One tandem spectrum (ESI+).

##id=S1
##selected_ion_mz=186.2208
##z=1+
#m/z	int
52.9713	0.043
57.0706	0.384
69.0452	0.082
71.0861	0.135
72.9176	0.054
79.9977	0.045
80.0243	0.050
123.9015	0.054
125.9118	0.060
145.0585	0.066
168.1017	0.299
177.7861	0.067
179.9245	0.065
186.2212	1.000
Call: Best ion formula, uncertain: C12H28N+. RT = 733 s

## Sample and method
Organisms in the study include: Bacteria, Fungi
Instrument: Q Exactive Plus
Study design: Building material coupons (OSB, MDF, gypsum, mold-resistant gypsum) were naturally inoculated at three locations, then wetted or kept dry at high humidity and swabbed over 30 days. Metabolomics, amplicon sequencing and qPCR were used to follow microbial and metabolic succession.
Material: building material coupon swab
Setting: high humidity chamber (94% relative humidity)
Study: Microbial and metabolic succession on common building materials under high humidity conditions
